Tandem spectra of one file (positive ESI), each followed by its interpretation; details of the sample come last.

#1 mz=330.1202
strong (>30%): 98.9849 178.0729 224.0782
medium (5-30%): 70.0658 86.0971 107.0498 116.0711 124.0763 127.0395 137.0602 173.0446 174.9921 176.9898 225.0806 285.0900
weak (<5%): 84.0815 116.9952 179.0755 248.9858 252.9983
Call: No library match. Formula: undetermined. Small ions: 127.0395 C6H7O3+, 124.0763 C7H10NO+, 116.0711 C5H10NO2+, 107.0498 C7H7O+, 86.0971 C5H12N+, 70.0658 C4H8N+. Eluted at 335 s.

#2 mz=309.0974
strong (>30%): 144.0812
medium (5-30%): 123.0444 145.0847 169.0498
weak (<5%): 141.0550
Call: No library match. Formula: undetermined. Small ions: 144.0812 C10H10N+, 123.0444 C7H7O2+. Eluted at 336 s.

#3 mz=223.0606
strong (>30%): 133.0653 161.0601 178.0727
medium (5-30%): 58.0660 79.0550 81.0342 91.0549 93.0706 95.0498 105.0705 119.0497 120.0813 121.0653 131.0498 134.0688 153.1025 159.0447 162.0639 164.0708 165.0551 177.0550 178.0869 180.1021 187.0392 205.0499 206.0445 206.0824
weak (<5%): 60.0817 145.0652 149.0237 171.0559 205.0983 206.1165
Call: Ion C11H11O5+, likely [M+H]+ of C11H10O5; structure open. Confidence 0.77. Eluted at 334 s.
Annotated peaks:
- 205.0499 C11H9O4+ loss of H2O
- 187.0392 C11H7O3+ loss of 2 H2O
- 177.0550 C10H9O3+ loss of CH2O2
- 165.0551 C9H9O3+ loss of C2H2O2
- 161.0601 C10H9O2+ loss of CH2O3
- 159.0447 C10H7O2+ loss of CH2O2 + H2O
- 149.0237 C8H5O3+ loss of C3H6O2
- 145.0652 C10H9O+ loss of CH2O4
- 133.0653 C9H9O+ loss of C2H2O4
- 131.0498 C9H7O+ loss of C2H4O4
- 121.0653 C8H9O+
- 119.0497 C8H7O+
- 105.0705 C8H9+
- 95.0498 C6H7O+
- 93.0706 C7H9+
- 91.0549 C7H7+
- 81.0342 C5H5O+
- 79.0550 C6H7+

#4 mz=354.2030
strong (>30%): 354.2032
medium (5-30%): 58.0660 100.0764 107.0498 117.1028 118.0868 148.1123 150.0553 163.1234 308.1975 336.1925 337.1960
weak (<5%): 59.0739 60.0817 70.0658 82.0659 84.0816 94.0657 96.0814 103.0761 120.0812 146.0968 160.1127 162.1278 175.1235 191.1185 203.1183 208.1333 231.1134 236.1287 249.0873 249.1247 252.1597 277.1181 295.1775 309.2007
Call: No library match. Formula: undetermined. Mass differences fit H2O to 336.1925, CH2O2 to 308.1975. Small ions: 163.1234 C10H15N2+, 160.1127 C11H14N+, 150.0553 C8H8NO2+, 146.0968 C10H12N+, 120.0812 C8H10N+, 118.0868 C5H12NO2+, 117.1028 C5H13N2O+, 107.0498 C7H7O+, 103.0761 C5H11O2+, 100.0764 C5H10NO+, 96.0814 C6H10N+, 94.0657 C6H8N+, 84.0816 C5H10N+, 82.0659 C5H8N+, 70.0658 C4H8N+. Commonly read as 84.0816 (lysine or pipecolate immonium), though other structures fit. Eluted at 337 s.

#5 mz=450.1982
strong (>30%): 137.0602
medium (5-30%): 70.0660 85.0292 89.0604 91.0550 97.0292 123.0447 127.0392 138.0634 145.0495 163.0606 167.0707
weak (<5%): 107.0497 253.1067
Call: Tentatively Benzyl gentiobioside, OCC1OC(OCC2OC(OCc3ccccc3)C(O)C(O)C2O)C(O)C(O)C1O or a related isomer (C19H28O11, [M+NH4]+). Likely class: Organooxygen compounds. Confidence 0.58. Eluted at 332 s.
Annotated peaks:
- 167.0707 C9H11O3+
- 163.0606 C6H11O5+
- 145.0495 C6H9O4+
- 137.0602 C8H9O2+
- 127.0392 C6H7O3+
- 123.0447 C7H7O2+
- 107.0497 C7H7O+
- 97.0292 C5H5O2+
- 91.0550 C7H7+
- 89.0604 C4H9O2+
- 85.0292 C4H5O2+

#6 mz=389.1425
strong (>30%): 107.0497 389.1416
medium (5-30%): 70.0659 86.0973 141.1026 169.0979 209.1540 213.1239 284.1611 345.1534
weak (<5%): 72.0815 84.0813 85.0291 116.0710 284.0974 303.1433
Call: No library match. Formula: undetermined. Mass differences fit CO2 to 345.1534. Small ions: 169.0979 C8H13N2O2+, 141.1026 C7H13N2O+, 116.0710 C5H10NO2+, 107.0497 C7H7O+, 86.0973 C5H12N+, 85.0291 C4H5O2+, 84.0813 C5H10N+, 72.0815 C4H10N+, 70.0659 C4H8N+. Commonly read as 86.0973 (leucine or isoleucine immonium), 70.0659 (proline immonium), though other structures fit. Eluted at 335 s.

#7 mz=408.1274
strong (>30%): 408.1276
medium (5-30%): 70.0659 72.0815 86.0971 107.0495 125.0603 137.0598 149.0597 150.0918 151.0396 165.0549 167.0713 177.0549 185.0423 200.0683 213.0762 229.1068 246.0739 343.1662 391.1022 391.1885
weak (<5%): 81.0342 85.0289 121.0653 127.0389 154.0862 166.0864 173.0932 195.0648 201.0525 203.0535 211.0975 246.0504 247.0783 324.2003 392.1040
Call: Ion formula probably C17H23NNaO9+. Another ion of the same compound would help confirm this. Confidence 0.86. Eluted at 335 s.
Annotated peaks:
- 408.1276 C17H23NNaO9+ precursor
- 391.1022 C17H20NaO9+ loss of NH3
- 246.0739 C10H14O7+•
- 246.0504 C11H11NaO5+•
- 229.1068 C9H18NaO5+
- 213.0762 C10H13O5+
- 211.0975 C11H15O4+
- 203.0535 C6H12NaO6+
- 201.0525 C10H10NaO3+
- 200.0683 C10H11NNaO2+
- 195.0648 C8H12NaO4+
- 185.0423 C6H10NaO5+
- 177.0549 C10H9O3+
- 167.0713 C9H11O3+
- 166.0864 C9H12NO2+
- 165.0549 C9H9O3+
- 154.0862 C8H12NO2+
- 151.0396 C8H7O3+
- 150.0918 C9H12NO+
- 149.0597 C9H9O2+
- 137.0598 C8H9O2+
- 127.0389 C6H7O3+
- 125.0603 C7H9O2+
- 121.0653 C8H9O+
- 107.0495 C7H7O+
- 86.0971 C5H12N+
- 85.0289 C4H5O2+
- 81.0342 C5H5O+
- 72.0815 C4H10N+
- 70.0659 C4H8N+

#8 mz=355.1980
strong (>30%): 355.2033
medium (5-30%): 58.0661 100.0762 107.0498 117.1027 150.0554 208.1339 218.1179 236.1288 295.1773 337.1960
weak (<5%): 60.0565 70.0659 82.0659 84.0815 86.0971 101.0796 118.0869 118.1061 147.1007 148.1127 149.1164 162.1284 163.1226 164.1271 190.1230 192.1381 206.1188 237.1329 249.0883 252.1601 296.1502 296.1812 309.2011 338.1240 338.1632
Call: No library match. Formula candidates: C16H27N4O5+, score 0.23. Mass differences fit C2H4O2 to 295.1773. Small ions: 162.1284 C11H16N+, 150.0554 C8H8NO2+, 148.1127 C10H14N+, 118.0869 C5H12NO2+, 117.1027 C5H13N2O+, 107.0498 C7H7O+, 100.0762 C5H10NO+, 86.0971 C5H12N+, 84.0815 C5H10N+, 82.0659 C5H8N+, 70.0659 C4H8N+. Commonly read as 86.0971 (leucine or isoleucine immonium), 70.0659 (proline immonium), though other structures fit. Eluted at 335 s.

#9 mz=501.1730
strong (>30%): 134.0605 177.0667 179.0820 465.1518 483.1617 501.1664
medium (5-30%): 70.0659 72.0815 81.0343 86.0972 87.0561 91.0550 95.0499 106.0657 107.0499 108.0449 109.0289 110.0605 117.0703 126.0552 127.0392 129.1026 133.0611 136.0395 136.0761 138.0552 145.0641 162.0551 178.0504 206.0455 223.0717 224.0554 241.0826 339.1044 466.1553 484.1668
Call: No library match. Formula: undetermined. Mass differences fit C12H20O10 to 177.0667. Small ions: 136.0761 C8H10NO+, 129.1026 C6H13N2O+, 127.0392 C6H7O3+, 126.0552 C6H8NO2+, 117.0703 C9H9+, 110.0605 C6H8NO+, 109.0289 C6H5O2+, 108.0449 C6H6NO+, 107.0499 C7H7O+, 106.0657 C7H8N+, 95.0499 C6H7O+, 91.0550 C7H7+, 87.0561 C3H7N2O+, 86.0972 C5H12N+, 81.0343 C5H5O+, 72.0815 C4H10N+, 70.0659 C4H8N+. Commonly read as 91.0550 (benzyl or tropylium), 86.0972 (leucine or isoleucine immonium), 70.0659 (proline immonium), though other structures fit. Eluted at 334 s.

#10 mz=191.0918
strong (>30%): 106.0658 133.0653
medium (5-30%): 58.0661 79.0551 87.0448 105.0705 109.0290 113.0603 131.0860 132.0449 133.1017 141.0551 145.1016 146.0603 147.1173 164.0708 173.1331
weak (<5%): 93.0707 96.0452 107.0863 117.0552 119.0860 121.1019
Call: Ion C8H15O5+, likely [M+H]+ of C8H14O5; structure open. Much of the strong signal is not assigned to this ion. Eluted at 334 s.

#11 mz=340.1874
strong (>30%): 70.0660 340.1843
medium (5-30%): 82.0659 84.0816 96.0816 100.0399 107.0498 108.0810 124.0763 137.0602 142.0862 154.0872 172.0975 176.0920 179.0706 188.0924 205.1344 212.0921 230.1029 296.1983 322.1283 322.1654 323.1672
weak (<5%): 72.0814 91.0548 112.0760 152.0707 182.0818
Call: Ion formula probably C16H26N3O5+. Confidence 0.54. Eluted at 335 s.
Annotated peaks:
- 296.1983 C15H26N3O3+ loss of CO2
- 230.1029 C10H16NO5+
- 212.0921 C10H14NO4+
- 205.1344 C12H17N2O+
- 188.0924 C8H14NO4+
- 182.0818 C9H12NO3+
- 179.0706 C10H11O3+
- 176.0920 C7H14NO4+
- 172.0975 C8H14NO3+
- 154.0872 C8H12NO2+
- 152.0707 C8H10NO2+
- 142.0862 C7H12NO2+
- 137.0602 C8H9O2+
- 124.0763 C7H10NO+
- 112.0760 C6H10NO+
- 108.0810 C7H10N+
- 107.0498 C7H7O+
- 100.0399 C4H6NO2+
- 96.0816 C6H10N+
- 91.0548 C7H7+
- 84.0816 C5H10N+
- 82.0659 C5H8N+
- 72.0814 C4H10N+
- 70.0660 C4H8N+

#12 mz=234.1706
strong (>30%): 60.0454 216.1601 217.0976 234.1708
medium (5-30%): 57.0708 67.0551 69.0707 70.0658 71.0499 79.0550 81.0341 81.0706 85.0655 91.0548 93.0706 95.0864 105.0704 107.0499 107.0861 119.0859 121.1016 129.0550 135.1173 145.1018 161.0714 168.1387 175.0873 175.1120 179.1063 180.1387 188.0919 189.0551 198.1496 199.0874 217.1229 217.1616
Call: Ion C11H24NO4+, likely [M+H]+ of C11H23NO4; structure open. Confidence 0.83. Eluted at 332 s.
Annotated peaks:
- 234.1708 C11H24NO4+ precursor
- 216.1601 C11H22NO3+ loss of H2O
- 198.1496 C11H20NO2+ loss of 2 H2O
- 180.1387 C11H18NO+ loss of 3 H2O
- 168.1387 C10H18NO+ loss of CH6O3
- 145.1018 C11H13+ loss of H11NO4
- 135.1173 C10H15+ loss of CH9NO4
- 121.1016 C9H13+
- 119.0859 C9H11+
- 107.0861 C8H11+
- 107.0499 C7H7O+
- 105.0704 C8H9+
- 95.0864 C7H11+
- 93.0706 C7H9+
- 91.0548 C7H7+
- 85.0655 C5H9O+
- 81.0706 C6H9+
- 81.0341 C5H5O+
- 79.0550 C6H7+
- 71.0499 C4H7O+
- 70.0658 C4H8N+
- 69.0707 C5H9+
- 67.0551 C5H7+
- 60.0454 C2H6NO+
- 57.0708 C4H9+

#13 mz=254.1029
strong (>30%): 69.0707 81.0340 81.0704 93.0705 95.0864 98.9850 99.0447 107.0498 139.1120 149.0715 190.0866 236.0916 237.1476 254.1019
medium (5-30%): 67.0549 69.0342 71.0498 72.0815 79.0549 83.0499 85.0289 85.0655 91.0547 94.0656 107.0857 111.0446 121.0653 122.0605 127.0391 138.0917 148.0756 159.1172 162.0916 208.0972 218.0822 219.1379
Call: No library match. Formula: undetermined. Mass differences fit 2 H2O to 218.0822, CH2O2 to 208.0972, CH2O2 + H2O to 190.0866, C5H8O4 to 122.0605. Small ions: 149.0715 C8H9N2O+, 139.1120 C9H15O+, 138.0917 C8H12NO+, 122.0605 C7H8NO+, 121.0653 C8H9O+, 111.0446 C6H7O2+, 107.0857 C8H11+, 107.0498 C7H7O+, 99.0447 C5H7O2+, 95.0864 C7H11+, 94.0656 C6H8N+, 93.0705 C7H9+, 91.0547 C7H7+, 85.0655 C5H9O+, 85.0289 C4H5O2+, 83.0499 C5H7O+, 81.0704 C6H9+, 81.0340 C5H5O+, 79.0549 C6H7+, 72.0815 C4H10N+, 71.0498 C4H7O+, 69.0707 C5H9+, 69.0342 C4H5O+, 67.0549 C5H7+. Commonly read as 91.0547 (benzyl or tropylium), though other structures fit. Eluted at 333 s.

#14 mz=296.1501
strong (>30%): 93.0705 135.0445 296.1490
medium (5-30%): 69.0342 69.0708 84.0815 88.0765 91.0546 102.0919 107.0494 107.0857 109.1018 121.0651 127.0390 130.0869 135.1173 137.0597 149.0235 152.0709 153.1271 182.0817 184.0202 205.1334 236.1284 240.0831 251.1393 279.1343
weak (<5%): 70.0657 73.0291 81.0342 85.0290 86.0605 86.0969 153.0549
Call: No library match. Formula candidates: C15H22NO5+, score 0.65. If C15H22NO5+: main product ions: 182.0817 C9H12NO3+, 153.0549 C8H9O3+, 152.0709 C8H10NO2+, 149.0235 C8H5O3+, 137.0597 C8H9O2+, 135.1173 C10H15+, 135.0445 C8H7O2+, 130.0869 C6H12NO2+, 127.0390 C6H7O3+, 121.0651 C8H9O+, 109.1018 C8H13+, 107.0857 C8H11+, 107.0494 C7H7O+, 102.0919 C5H12NO+, 93.0705 C7H9+, 91.0546 C7H7+, 88.0765 C4H10NO+, 86.0969 C5H12N+, 86.0605 C4H8NO+, 85.0290 C4H5O2+, 84.0815 C5H10N+, 81.0342 C5H5O+, 73.0291 C3H5O2+, 70.0657 C4H8N+, 69.0708 C5H9+, 69.0342 C4H5O+. Mass differences fit C8H13NO5 to 93.0705. Eluted at 337 s.

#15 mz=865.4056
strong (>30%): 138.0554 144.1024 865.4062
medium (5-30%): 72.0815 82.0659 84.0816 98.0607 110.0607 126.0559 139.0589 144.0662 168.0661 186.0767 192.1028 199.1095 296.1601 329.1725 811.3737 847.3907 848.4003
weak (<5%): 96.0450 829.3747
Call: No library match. Formula: undetermined. Small ions: 168.0661 C8H10NO3+, 144.1024 C7H14NO2+, 144.0662 C6H10NO3+, 138.0554 C7H8NO2+, 126.0559 C6H8NO2+, 110.0607 C6H8NO+, 98.0607 C5H8NO+, 84.0816 C5H10N+, 82.0659 C5H8N+, 72.0815 C4H10N+. Commonly read as 84.0816 (lysine or pipecolate immonium), though other structures fit. Eluted at 336 s.

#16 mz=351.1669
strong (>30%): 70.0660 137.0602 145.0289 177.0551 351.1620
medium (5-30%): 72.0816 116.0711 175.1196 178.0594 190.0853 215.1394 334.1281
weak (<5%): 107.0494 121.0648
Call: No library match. Formula candidates: C16H23N4O5+, score 0.30. Small ions: 116.0711 C5H10NO2+, 72.0816 C4H10N+, 70.0660 C4H8N+. Commonly read as 70.0660 (proline immonium), though other structures fit. Eluted at 335 s.

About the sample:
Species: Cyrtopodium glutiniferum
Instrument: Q Exactive Plus
Preparation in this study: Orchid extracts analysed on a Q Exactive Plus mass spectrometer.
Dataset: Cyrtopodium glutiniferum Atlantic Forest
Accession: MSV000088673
